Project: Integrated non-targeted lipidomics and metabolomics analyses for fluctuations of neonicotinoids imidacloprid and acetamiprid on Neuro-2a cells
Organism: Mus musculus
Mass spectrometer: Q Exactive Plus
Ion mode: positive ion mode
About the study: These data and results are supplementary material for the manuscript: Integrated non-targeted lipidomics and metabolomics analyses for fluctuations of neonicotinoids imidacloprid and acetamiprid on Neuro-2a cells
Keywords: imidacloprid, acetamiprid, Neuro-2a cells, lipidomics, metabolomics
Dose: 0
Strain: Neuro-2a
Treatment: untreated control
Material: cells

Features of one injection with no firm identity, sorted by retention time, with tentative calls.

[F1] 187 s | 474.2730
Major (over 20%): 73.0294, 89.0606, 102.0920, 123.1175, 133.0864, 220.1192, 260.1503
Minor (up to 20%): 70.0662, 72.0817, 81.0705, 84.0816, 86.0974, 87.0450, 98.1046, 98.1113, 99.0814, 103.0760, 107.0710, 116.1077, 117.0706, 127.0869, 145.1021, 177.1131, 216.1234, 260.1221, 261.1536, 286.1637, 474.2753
By mass alone: 145.1021 C11H13+, 133.0864 C6H13O3+, 123.1175 C9H15+, 116.1077 C6H14NO+, 102.0920 C5H12NO+, 99.0814 C6H11O+, 89.0606 C4H9O2+, 87.0450 C4H7O2+, 84.0816 C5H10N+, 81.0705 C6H9+, 73.0294 C3H5O2+, 72.0817 C4H10N+. Commonly read as 133.0864 (polyethylene glycol unit), 89.0606 (polyethylene glycol unit), though other structures fit. Formula: undetermined. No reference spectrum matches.

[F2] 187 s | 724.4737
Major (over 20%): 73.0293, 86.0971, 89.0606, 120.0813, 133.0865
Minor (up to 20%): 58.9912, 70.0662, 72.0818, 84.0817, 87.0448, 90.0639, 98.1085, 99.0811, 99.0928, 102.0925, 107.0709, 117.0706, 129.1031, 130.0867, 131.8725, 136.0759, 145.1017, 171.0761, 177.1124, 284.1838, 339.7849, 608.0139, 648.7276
By mass alone: 145.1017 C11H13+, 133.0865 C6H13O3+, 130.0867 C6H12NO2+, 129.1031 C6H13N2O+, 120.0813 C8H10N+, 117.0706 C9H9+, 102.0925 C5H12NO+, 99.0811 C6H11O+, 89.0606 C4H9O2+, 87.0448 C4H7O2+, 86.0971 C5H12N+, 84.0817 C5H10N+, 73.0293 C3H5O2+, 72.0818 C4H10N+. Commonly read as 133.0865 (polyethylene glycol unit), 120.0813 (phenylalanine immonium), 89.0606 (polyethylene glycol unit), though other structures fit. Formula: undetermined. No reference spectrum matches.

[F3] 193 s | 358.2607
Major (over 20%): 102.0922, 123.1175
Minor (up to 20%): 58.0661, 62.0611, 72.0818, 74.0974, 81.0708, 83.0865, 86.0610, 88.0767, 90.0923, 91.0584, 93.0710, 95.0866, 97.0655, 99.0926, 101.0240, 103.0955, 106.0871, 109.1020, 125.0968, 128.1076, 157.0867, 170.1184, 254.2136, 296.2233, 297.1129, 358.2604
Candidate ion formulas, none certain: C19H36NO5+, score 0.61. If C19H36NO5+: main product ions: 254.2136 C15H28NO2+, 170.1184 C9H16NO2+, 128.1076 C7H14NO+, 123.1175 C9H15+, 102.0922 C5H12NO+, 95.0866 C7H11+, 90.0923 C4H12NO+, 88.0767 C4H10NO+, 86.0610 C4H8NO+, 83.0865 C6H11+, 81.0708 C6H9+, 72.0818 C4H10N+, 62.0611 C2H8NO+, 58.0661 C3H8N+. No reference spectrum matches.

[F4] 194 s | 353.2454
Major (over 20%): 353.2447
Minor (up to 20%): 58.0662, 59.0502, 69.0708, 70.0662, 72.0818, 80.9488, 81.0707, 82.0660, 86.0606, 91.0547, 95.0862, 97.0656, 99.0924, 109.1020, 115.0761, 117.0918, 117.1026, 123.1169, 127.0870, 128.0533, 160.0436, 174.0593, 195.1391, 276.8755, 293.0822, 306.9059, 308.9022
By mass alone: 117.1026 C5H13N2O+, 117.0918 C6H13O2+, 115.0761 C6H11O2+, 109.1020 C8H13+, 99.0924 C5H11N2+, 97.0656 C6H9O+, 95.0862 C7H11+, 91.0547 C7H7+, 86.0606 C4H8NO+, 82.0660 C5H8N+, 81.0707 C6H9+, 72.0818 C4H10N+, 70.0662 C4H8N+, 69.0708 C5H9+. Formula: undetermined. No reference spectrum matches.

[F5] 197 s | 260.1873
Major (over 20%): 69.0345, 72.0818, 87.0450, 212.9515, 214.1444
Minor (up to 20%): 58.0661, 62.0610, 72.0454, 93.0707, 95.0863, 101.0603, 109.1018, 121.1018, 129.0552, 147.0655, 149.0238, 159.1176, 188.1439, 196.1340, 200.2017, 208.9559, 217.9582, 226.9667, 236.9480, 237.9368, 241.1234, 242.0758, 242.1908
By mass alone: 129.0552 C6H9O3+, 109.1018 C8H13+, 101.0603 C5H9O2+, 95.0863 C7H11+, 87.0450 C4H7O2+, 72.0818 C4H10N+, 72.0454 C3H6NO+, 69.0345 C4H5O+, 62.0610 C2H8NO+, 58.0661 C3H8N+. Candidate ion formulas, none certain: C13H26NO4+, score 0.38. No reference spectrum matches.

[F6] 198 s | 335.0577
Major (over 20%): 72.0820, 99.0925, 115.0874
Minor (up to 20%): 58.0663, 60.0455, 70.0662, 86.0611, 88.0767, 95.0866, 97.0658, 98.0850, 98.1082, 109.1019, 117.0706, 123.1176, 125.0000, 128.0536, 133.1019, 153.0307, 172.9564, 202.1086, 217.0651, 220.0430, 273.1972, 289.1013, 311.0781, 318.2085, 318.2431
By mass alone: 133.1019 C10H13+, 123.1176 C9H15+, 117.0706 C9H9+, 115.0874 C5H11N2O+, 109.1019 C8H13+, 99.0925 C5H11N2+, 97.0658 C6H9O+, 95.0866 C7H11+, 88.0767 C4H10NO+, 86.0611 C4H8NO+. Formula: undetermined. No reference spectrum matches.

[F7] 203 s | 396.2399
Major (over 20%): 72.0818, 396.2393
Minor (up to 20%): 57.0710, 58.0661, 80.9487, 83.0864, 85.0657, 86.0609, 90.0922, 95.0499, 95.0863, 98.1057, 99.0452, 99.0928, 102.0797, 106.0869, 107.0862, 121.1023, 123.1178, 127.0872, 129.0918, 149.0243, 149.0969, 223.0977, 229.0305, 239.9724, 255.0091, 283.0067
Ion formula probably C21H34NO6+. (p = 0.53).
Fragment ions: 57.0710 = C4H9+; 58.0661 = C3H8N+; 72.0818 = C4H10N+; 86.0609 = C4H8NO+; 90.0922 = C4H12NO+; 95.0499 = C6H7O+; 95.0863 = C7H11+; 99.0452 = C5H7O2+; 107.0862 = C8H11+; 121.1023 = C9H13+; 123.1178 = C9H15+; 129.0918 = C7H13O2+; 149.0243 = C8H5O3+; 149.0969 = C10H13O+; 223.0977 = C12H15O4+; 396.2393 = C21H34NO6+ (precursor)

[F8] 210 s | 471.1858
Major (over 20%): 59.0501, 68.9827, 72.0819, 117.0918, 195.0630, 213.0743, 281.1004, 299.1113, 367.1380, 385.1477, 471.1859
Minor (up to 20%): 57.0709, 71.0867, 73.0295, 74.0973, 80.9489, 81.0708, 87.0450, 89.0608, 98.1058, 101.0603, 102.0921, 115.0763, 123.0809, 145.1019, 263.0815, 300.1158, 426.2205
By mass alone: 145.1019 C11H13+, 123.0809 C8H11O+, 117.0918 C6H13O2+, 115.0763 C6H11O2+, 102.0921 C5H12NO+, 101.0603 C5H9O2+, 89.0608 C4H9O2+, 87.0450 C4H7O2+, 81.0708 C6H9+, 74.0973 C4H12N+, 73.0295 C3H5O2+, 59.0501 C3H7O+. Formula: undetermined. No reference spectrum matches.

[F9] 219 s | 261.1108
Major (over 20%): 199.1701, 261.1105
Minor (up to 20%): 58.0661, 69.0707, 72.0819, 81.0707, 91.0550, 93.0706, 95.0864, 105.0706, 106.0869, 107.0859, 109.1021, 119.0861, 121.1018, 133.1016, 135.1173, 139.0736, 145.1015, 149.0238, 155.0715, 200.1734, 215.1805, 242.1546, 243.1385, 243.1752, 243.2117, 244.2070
Ion formula probably C13H18NaO4+. This spectrum alone may not be enough to confirm it.

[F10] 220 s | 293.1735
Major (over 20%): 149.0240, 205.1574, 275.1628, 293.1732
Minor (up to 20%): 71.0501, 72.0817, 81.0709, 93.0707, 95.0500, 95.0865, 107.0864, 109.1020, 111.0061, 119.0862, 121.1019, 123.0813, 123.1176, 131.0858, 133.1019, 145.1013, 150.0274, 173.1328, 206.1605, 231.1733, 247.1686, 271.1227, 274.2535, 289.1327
Ion formula probably C15H26NaO4+. (p = 0.77).
Fragment ions: 71.0501 = C4H7O+; 81.0709 = C6H9+; 93.0707 = C7H9+; 95.0500 = C6H7O+; 95.0865 = C7H11+; 107.0864 = C8H11+; 109.1020 = C8H13+; 111.0061 = C3H4NaO3+; 119.0862 = C9H11+; 121.1019 = C9H13+; 123.0813 = C8H11O+; 123.1176 = C9H15+; 131.0858 = C10H11+; 133.1019 = C10H13+; 145.1013 = C11H13+; 173.1328 = C13H17+; 205.1574 = C12H22NaO+ loss of C3H4O3; 231.1733 = C14H24NaO+ loss of CH2O3; 247.1686 = C14H24NaO2+ loss of CH2O2; 275.1628 = C15H24NaO3+ loss of H2O; 293.1732 = C15H26NaO4+ (precursor)

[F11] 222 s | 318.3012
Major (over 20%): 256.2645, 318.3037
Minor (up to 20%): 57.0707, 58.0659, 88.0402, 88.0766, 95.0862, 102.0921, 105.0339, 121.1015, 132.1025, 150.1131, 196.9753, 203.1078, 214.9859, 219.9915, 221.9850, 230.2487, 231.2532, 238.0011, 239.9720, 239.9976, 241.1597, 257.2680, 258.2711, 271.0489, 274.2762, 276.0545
C18H40NO3+; most likely C18H39NO3 as [M+H]+. No structure assigned. (p = 0.90).
Fragment ions: 88.0402 = C3H6NO2+; 88.0766 = C4H10NO+; 132.1025 = C6H14NO2+; 150.1131 = C6H16NO3+; 230.2487 = C14H32NO+ loss of C4H8O2; 256.2645 = C16H34NO+ loss of C2H6O2; 318.3037 = C18H40NO3+ (precursor)

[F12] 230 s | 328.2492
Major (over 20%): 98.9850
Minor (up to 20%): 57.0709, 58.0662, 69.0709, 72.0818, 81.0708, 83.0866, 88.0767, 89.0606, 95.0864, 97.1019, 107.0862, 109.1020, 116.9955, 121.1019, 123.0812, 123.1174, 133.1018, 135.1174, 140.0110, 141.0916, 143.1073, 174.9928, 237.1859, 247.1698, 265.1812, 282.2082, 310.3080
C18H34NO4+; most likely C18H30O4 as [M+NH4]+. No structure assigned.

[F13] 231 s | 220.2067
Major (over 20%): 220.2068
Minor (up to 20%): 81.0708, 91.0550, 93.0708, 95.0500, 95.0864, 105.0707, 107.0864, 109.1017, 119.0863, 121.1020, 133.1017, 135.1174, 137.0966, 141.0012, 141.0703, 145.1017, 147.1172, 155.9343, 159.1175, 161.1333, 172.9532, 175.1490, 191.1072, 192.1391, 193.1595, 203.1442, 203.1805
Composition C15H26N+; not identified further. (p = 1.00).
Fragment ions: 81.0708 = C6H9+; 91.0550 = C7H7+; 93.0708 = C7H9+; 95.0864 = C7H11+; 105.0707 = C8H9+; 107.0864 = C8H11+; 109.1017 = C8H13+; 119.0863 = C9H11+; 121.1020 = C9H13+ loss of C6H13N; 133.1017 = C10H13+ loss of C5H13N; 135.1174 = C10H15+ loss of C5H11N; 147.1172 = C11H15+ loss of C4H11N; 161.1333 = C12H17+ loss of C3H9N; 175.1490 = C13H19+ loss of C2H7N; 203.1805 = C15H23+ loss of NH3; 220.2068 = C15H26N+ (precursor)

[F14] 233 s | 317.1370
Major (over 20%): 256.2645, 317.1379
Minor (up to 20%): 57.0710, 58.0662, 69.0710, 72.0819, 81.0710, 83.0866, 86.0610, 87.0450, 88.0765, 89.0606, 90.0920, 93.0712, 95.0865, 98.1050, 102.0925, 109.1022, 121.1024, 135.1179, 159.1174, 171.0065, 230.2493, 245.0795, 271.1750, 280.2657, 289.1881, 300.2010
Ion formula probably C16H22NaO5+.

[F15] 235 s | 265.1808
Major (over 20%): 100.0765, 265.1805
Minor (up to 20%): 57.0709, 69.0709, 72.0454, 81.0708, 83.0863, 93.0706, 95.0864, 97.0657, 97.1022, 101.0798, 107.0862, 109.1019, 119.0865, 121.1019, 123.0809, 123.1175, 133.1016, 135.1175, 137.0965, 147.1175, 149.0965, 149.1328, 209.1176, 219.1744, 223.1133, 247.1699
Ion formula probably C16H25O3+. Much of the strong signal is not assigned to this ion.

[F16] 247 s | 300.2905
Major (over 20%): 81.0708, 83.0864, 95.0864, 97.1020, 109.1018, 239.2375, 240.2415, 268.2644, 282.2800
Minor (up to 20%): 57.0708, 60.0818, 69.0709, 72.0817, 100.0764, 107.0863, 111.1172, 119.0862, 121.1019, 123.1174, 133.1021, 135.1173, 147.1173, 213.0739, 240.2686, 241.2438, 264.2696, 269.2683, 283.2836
Composition C18H38NO2+; not identified further. (p = 0.99).
Fragment ions: 57.0708 = C4H9+; 69.0709 = C5H9+; 81.0708 = C6H9+; 83.0864 = C6H11+; 95.0864 = C7H11+; 97.1020 = C7H13+; 107.0863 = C8H11+; 109.1018 = C8H13+; 111.1172 = C8H15+; 119.0862 = C9H11+; 121.1019 = C9H13+; 123.1174 = C9H15+; 133.1021 = C10H13+; 135.1173 = C10H15+; 147.1173 = C11H15+; 239.2375 = C16H31O+ loss of C2H7NO; 264.2696 = C18H34N+ loss of 2 H2O; 268.2644 = C17H34NO+ loss of CH4O; 282.2800 = C18H36NO+ loss of H2O

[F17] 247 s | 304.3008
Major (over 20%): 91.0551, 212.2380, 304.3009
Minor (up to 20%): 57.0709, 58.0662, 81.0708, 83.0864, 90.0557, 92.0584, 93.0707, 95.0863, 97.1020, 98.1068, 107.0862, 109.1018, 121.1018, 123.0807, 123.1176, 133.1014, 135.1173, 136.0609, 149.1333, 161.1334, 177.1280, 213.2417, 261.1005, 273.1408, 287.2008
[M]+ of C21H38N; probably Benzododecinium, CCCCCCCCCCCC[N+](C)(C)Cc1ccccc1 or a near isomer. (p = 0.89).
Fragment ions: 57.0709 = C4H9+; 58.0662 = C3H8N+; 81.0708 = C6H9+; 83.0864 = C6H11+; 91.0551 = C7H7+; 95.0863 = C7H11+; 107.0862 = C8H11+; 109.1018 = C8H13+; 121.1018 = C9H13+; 123.1176 = C9H15+; 133.1014 = C10H13+; 135.1173 = C10H15+; 149.1333 = C11H17+; 212.2380 = C14H30N+ loss of C7H8; 304.3009 = C21H38N+ (precursor)
Possible structures for C21H38N [M]+ (probability): 89% Benzododecinium, CCCCCCCCCCCC[N+](C)(C)Cc1ccccc1; 11% something else

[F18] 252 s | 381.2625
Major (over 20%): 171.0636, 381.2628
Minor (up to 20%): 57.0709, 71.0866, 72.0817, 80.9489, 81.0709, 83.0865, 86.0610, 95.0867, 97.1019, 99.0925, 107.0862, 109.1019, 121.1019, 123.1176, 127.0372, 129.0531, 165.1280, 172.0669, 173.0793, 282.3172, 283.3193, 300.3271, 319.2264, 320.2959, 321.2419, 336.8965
By mass alone: 109.1019 C8H13+, 95.0867 C7H11+. Formula: undetermined. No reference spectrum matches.

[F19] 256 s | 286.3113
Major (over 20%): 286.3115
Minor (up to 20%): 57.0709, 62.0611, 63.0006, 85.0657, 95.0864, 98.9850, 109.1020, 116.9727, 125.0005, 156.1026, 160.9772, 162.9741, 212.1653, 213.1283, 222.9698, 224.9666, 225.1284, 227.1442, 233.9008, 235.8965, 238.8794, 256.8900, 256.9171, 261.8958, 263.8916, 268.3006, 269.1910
Ion formula probably C18H40NO+.
